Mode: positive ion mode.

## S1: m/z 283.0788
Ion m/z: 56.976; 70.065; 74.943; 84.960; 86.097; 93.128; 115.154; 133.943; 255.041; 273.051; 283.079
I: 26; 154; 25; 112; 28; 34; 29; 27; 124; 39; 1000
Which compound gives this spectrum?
By mass alone: 70.065 C4H8N+. Observed at 0.6 min.

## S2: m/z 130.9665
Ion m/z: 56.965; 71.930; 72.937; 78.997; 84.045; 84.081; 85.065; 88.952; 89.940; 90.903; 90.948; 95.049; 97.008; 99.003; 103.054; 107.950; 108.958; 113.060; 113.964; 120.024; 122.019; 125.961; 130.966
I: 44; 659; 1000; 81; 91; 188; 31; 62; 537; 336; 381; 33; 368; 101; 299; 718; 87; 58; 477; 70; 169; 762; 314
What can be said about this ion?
Reads as iron adduct ion (FeC2H5NO2+). Observed at 0.6 min.

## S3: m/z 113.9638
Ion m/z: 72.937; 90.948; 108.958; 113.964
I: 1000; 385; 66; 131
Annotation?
Reads as iron adduct ion (FeC2H4NO+). Observed at 0.5 min.

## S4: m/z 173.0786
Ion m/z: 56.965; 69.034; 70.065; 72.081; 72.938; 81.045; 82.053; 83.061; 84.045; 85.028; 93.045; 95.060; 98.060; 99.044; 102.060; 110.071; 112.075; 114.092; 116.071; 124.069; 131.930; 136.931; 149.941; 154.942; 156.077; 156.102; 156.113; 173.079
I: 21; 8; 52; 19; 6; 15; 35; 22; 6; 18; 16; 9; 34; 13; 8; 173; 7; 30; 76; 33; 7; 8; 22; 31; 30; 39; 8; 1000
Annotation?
By mass alone: 156.077 C6H10N3O2+, 116.071 C5H10NO2+, 110.071 C5H8N3+, 99.044 C5H7O2+, 98.060 C5H8NO+, 95.060 C5H7N2+, 93.045 C5H5N2+, 83.061 C4H7N2+, 81.045 C4H5N2+, 70.065 C4H8N+. Observed at 0.4 min.

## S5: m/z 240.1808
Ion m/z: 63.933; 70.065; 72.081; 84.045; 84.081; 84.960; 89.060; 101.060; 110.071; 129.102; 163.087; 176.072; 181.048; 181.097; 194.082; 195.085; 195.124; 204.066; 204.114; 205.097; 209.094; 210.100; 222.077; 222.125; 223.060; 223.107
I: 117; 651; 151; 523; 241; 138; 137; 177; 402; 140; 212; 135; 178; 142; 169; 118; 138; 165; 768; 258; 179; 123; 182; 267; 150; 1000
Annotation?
Composition C10H26NO5+; not identified further. A better scan would help confirm this. Observed at 0.5 min.

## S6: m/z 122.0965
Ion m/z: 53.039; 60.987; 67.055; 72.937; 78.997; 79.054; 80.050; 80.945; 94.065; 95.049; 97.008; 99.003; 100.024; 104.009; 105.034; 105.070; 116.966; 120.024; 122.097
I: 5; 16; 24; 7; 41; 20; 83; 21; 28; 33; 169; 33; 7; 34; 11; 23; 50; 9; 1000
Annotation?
Composition C8H12N+; not identified further. Observed at 0.7 min.

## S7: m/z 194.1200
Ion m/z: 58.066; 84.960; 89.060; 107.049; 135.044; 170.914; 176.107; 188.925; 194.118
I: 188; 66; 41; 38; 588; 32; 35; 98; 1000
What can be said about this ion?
C11H16NO2+; most likely C11H15NO2 as [M+H]+. No structure assigned. Observed at 0.6 min.
Assigned peaks: 194.118 precursor; 176.107 C11H14NO+ (loss of H2O); 135.044 C8H7O2+ (loss of C3H9N); 107.049 C7H7O+ (loss of C4H9NO); 58.066 C3H8N+
Ranked candidates for C11H15NO2 [M+H]+: Butyl 4-aminobenzoate, CCCCOC(=O)c1ccc(N)cc1 (0.29); pentyl pyridine-4-carboxylate, CCCCCOC(=O)c1ccncc1 (0.07); other (0.64)

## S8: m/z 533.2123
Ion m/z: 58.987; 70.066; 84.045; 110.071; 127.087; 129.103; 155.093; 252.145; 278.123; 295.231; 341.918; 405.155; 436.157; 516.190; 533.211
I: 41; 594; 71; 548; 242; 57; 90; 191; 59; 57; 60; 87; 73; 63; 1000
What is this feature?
Best ion formula, uncertain: C25H30N6NaO6+. A better scan would help confirm this. Observed at 0.4 min.
Assigned peaks: 533.211 precursor; 278.123 C10H17N5NaO3+; 252.145 C10H22NO6+; 155.093 C6H11N4O+; 129.103 C6H13N2O+; 127.087 C6H11N2O+; 110.071 C5H8N3+; 84.045 C4H6NO+; 70.066 C4H8N+

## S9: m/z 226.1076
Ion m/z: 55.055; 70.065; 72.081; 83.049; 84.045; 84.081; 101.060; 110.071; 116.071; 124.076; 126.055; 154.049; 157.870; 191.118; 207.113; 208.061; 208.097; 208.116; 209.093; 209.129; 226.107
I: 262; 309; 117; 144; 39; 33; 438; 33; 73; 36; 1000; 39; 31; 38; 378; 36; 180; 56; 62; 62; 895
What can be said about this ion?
C11H16NO4+; most likely C11H15NO4 as [M+H]+. No structure assigned. Observed at 0.6 min.
Assigned peaks: 226.107 precursor; 208.097 C11H14NO3+ (loss of H2O); 126.055 C6H8NO2+; 116.071 C5H10NO2+; 101.060 C5H9O2+; 83.049 C5H7O+; 72.081 C4H10N+; 70.065 C4H8N+; 55.055 C4H7+
Ranked candidates for C11H15NO4 [M+H]+: 5-(3-hydroxy-2-methyl-4-oxo-1-pyridinyl)pentanoic acid, Cc1c(O)c(=O)ccn1CCCCC(=O)O (0.09); Cc1cc(O)cc(=O)n1CCCCC(=O)O (in silico) (0.05); other (0.86)

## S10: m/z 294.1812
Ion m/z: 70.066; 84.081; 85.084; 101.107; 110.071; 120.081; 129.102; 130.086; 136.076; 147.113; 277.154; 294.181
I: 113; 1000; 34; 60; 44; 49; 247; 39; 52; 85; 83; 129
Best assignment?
Tentatively Lysylphenylalanine, NCCCCC(N)C(=O)NC(Cc1ccccc1)C(=O)O or a related isomer (C15H23N3O3, [M+H]+). Class: Carboxylic acids and derivatives. Observed at 0.4 min.
Assigned peaks: 294.181 precursor; 277.154 C15H21N2O3+ (loss of NH3); 147.113 C6H15N2O2+; 136.076 C8H10NO+; 129.102 C6H13N2O+; 120.081 C8H10N+; 110.071 C5H8N3+; 101.107 C5H13N2+; 84.081 C5H10N+; 70.066 C4H8N+
Ranked candidates for C15H23N3O3 [M+H]+: Lysylphenylalanine, NCCCCC(N)C(=O)NC(Cc1ccccc1)C(=O)O (0.58); phenylalanyllysine, NCCCCC(NC(=O)C(N)Cc1ccccc1)C(=O)O (0.06); other (0.36)

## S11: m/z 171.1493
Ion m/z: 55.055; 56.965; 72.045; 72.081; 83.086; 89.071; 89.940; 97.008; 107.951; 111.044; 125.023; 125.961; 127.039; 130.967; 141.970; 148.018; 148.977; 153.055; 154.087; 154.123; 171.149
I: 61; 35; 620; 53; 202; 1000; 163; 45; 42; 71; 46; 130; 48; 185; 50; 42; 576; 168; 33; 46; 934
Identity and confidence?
Tentatively 3-Cyclohexyl-1,1-dimethylurea, CN(C)C(=O)NC1CCCCC1 or a related isomer (C9H18N2O, [M+H]+). Observed at 0.7 min.
Assigned peaks: 171.149 precursor; 154.123 C9H16NO+ (loss of NH3); 89.071 C3H9N2O+ (loss of C6H10); 83.086 C6H11+ (loss of C3H8N2O); 72.081 C4H10N+ (loss of C5H9NO); 72.045 C3H6NO+ (loss of C6H13N); 55.055 C4H7+
Ranked candidates for C9H18N2O [M+H]+: 3-Cyclohexyl-1,1-dimethylurea, CN(C)C(=O)NC1CCCCC1 (0.24); other (0.76)

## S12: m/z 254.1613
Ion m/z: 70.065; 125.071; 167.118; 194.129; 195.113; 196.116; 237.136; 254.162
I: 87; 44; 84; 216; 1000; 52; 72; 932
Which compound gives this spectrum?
Tentatively Verpacamide A, NC(N)=NCCCC1NC(=O)C2CCCN2C1=O or a related isomer (C11H19N5O2, [M+H]+). Class: Carboxylic acids and derivatives. Observed at 0.4 min.
Assigned peaks: 254.162 precursor; 195.113 C10H15N2O2+ (loss of CH5N3); 194.129 C10H16N3O+ (loss of CH4N2O); 167.118 C9H15N2O+ (loss of C2H5N3O); 125.071 C6H9N2O+; 70.065 C4H8N+
Ranked candidates for C11H19N5O2 [M+H]+: Verpacamide A, NC(N)=NCCCC1NC(=O)C2CCCN2C1=O (0.60); other (0.40)

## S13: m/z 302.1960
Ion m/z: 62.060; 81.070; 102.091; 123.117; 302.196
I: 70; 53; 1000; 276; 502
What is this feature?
[M+H]+ of C15H27NO5; best candidate, uncertain: CC1(C)CC(OC(=O)CCC(=O)O)CC(C)(C)N1CCO. Observed at 0.6 min.
Assigned peaks: 302.196 precursor; 123.117 C9H15+; 102.091 C5H12NO+; 81.070 C6H9+; 62.060 C2H8NO+
Ranked candidates for C15H27NO5 [M+H]+: CC1(C)CC(OC(=O)CCC(=O)O)CC(C)(C)N1CCO (0.65); CC1(C)CC(O)CC(C)(C)N1CCOC(=O)CCC(=O)O (0.05); CCON1C(C)(C)CC(OC(=O)CCC(=O)O)CC1(C)C (0.04); CC(O)N1C(C)(C)CC(OC(=O)CCC(=O)O)CC1(C)C (0.03); other (0.23)

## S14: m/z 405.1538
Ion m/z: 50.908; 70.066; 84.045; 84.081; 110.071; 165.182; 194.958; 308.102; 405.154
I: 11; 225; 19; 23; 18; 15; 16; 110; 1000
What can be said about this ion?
Tentatively NCC(=O)N1CCCC1C(=O)N1CCCC1C(=O)N1CCCC1C(=O)O or a related isomer (C17H26N4O5, [M+K]+). Class: Polypeptides. Another ion of the same compound would help confirm this. Observed at 0.4 min.
Assigned peaks: 405.154 precursor; 308.102 C12H19KN3O4+ (loss of C5H7NO); 110.071 C5H8N3+; 84.081 C5H10N+; 84.045 C4H6NO+; 70.066 C4H8N+

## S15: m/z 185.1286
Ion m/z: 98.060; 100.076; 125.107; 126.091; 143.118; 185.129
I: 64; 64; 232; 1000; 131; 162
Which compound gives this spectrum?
C9H17N2O2+; most likely C9H16N2O2 as [M+H]+. No structure assigned. Observed at 0.6 min.
Assigned peaks: 185.129 precursor; 143.118 C7H15N2O+ (loss of C2H2O); 126.091 C7H12NO+ (loss of C2H5NO); 125.107 C7H13N2+ (loss of C2H4O2); 100.076 C5H10NO+ (loss of C4H7NO); 98.060 C5H8NO+ (loss of C4H9NO)
Ranked candidates for C9H16N2O2 [M+H]+: N-[3-(2-oxopyrrolidin-1-yl)propyl]acetamide, CC(=O)NCCCN1CCCC1=O (0.44); other (0.56)

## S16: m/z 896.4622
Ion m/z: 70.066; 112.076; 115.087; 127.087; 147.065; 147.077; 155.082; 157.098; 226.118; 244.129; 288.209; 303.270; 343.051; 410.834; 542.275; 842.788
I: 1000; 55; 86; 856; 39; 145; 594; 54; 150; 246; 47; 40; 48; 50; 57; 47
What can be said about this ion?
C40H63N11NaO11+; most likely C40H63N11O11 as [M+Na]+. No structure assigned. Another ion of the same compound would help confirm this. Observed at 0.5 min.
Assigned peaks: 303.270 C21H35O+; 157.098 C7H13N2O2+; 155.082 C7H11N2O2+; 147.077 C5H11N2O3+; 127.087 C6H11N2O+; 115.087 C5H11N2O+; 112.076 C6H10NO+; 70.066 C4H8N+

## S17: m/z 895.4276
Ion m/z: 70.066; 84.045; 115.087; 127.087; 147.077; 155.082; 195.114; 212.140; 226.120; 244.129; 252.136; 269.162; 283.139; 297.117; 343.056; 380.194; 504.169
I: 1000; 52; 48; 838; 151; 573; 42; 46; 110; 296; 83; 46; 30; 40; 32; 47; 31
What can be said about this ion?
Best ion formula, uncertain: C37H59N12O14+. Observed at 0.4 min.
Assigned peaks: 269.162 C12H21N4O3+; 244.129 C10H18N3O4+; 226.120 C10H16N3O3+; 212.140 C10H18N3O2+; 195.114 C10H15N2O2+; 155.082 C7H11N2O2+; 147.077 C5H11N2O3+; 127.087 C6H11N2O+; 115.087 C5H11N2O+; 84.045 C4H6NO+; 70.066 C4H8N+

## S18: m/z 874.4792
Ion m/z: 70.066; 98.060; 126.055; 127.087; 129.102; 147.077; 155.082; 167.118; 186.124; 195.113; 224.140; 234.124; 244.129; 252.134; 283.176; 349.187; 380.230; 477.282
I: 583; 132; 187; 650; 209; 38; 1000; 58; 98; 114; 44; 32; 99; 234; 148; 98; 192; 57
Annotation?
C40H64N11O11+; most likely C40H63N11O11 as [M+H]+. No structure assigned. Class: Polypeptides. Observed at 0.5 min.
Assigned peaks: 252.134 C12H18N3O3+; 244.129 C10H18N3O4+; 224.140 C11H18N3O2+; 195.113 C10H15N2O2+; 186.124 C8H16N3O2+; 167.118 C9H15N2O+; 155.082 C7H11N2O2+; 129.102 C6H13N2O+; 127.087 C6H11N2O+; 126.055 C6H8NO2+; 98.060 C5H8NO+; 70.066 C4H8N+
Ranked candidates for C40H63N11O11 [M+H]+: NCCCCC(NC(=O)CNC(=O)C1CCCN1C(=O)C1CCCN1C(=O)C1CCCN1C(=O)C1CCCN1C(=O)CN)C(=O)N1CCCC1C(=O)NC(CCC(N)=O)C(=O)O (in silico) (0.14); other (0.86)

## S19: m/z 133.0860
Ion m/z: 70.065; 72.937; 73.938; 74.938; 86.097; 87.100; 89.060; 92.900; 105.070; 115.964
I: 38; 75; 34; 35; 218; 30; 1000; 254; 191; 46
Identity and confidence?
By mass alone: 89.060 C4H9O2+. Observed at 0.5 min.

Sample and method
Source: Homo sapiens
Mass spectrometer: Q Exactive
Run details: material: saliva; time: 16:00 h; extract: 80% methanol
Title: SEED - Saliva Dataset
